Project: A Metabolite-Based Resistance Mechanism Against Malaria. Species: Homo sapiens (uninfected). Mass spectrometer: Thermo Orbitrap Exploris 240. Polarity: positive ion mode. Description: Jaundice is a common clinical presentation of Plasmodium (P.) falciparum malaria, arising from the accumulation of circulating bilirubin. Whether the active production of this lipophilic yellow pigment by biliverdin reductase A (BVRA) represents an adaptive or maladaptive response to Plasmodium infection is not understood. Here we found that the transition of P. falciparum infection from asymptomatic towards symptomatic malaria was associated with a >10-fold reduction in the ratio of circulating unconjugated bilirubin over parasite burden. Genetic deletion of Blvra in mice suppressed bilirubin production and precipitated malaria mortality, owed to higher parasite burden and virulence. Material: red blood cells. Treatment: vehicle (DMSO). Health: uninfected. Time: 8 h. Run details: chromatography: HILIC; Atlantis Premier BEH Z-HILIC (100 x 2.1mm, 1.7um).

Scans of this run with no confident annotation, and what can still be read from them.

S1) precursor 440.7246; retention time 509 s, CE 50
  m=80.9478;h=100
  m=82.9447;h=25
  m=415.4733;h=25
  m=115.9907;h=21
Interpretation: Reads as inorganic or metal-containing ion.

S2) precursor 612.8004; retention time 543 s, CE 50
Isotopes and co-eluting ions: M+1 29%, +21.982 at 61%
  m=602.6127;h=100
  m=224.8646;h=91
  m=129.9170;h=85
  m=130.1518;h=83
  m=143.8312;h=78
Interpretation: Reads as inorganic or metal-containing ion.

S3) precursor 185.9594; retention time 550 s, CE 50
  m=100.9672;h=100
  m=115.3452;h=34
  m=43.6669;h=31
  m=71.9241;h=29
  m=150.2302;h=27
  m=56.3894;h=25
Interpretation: Reads as inorganic or metal-containing ion. A better scan would help confirm this. The spectrum may be mixed.
